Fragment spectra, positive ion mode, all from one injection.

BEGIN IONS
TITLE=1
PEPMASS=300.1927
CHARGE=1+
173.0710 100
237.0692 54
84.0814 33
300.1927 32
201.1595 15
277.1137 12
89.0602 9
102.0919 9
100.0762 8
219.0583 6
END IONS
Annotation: Ion formula probably C14H26N3O4+. A better scan would help confirm this. Some main peaks are unassigned, so the spectrum may be mixed. Retention 164 s.

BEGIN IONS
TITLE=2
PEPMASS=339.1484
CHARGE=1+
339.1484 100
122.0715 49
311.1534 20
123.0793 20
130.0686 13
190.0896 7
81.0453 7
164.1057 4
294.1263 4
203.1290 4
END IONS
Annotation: Ion formula probably C15H23N4O3S+. (p = 0.51). Retention 165 s.
Peak formulas, by exact mass: 339.1484 = C15H23N4O3S+ precursor; 311.1534 = C14H23N4O2S+; 294.1263 = C14H20N3O2S+; 203.1290 = C11H15N4+; 190.0896 = C8H16NO2S+; 130.0686 = C6H12NS+; 123.0793 = C6H9N3+•; 122.0715 = C6H8N3+; 81.0453 = C4H5N2+

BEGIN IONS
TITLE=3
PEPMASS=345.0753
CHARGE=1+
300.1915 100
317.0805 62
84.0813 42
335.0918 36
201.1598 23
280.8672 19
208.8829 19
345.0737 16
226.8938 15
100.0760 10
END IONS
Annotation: Likely inorganic or metal-containing ion. A better scan would help confirm this. (p = 0.78). Retention 165 s.

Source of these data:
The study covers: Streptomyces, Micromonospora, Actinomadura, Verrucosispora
MS platform: Q Exactive
Preparation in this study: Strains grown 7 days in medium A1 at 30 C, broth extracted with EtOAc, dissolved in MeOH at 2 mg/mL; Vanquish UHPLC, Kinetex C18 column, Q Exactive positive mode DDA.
Medium: medium A1
Time: 7 days
Strain: PTE-028
Method: Q Exactive, C18, positive mode
Extract: ethyl acetate
Material: bacterial culture crude extract
Title: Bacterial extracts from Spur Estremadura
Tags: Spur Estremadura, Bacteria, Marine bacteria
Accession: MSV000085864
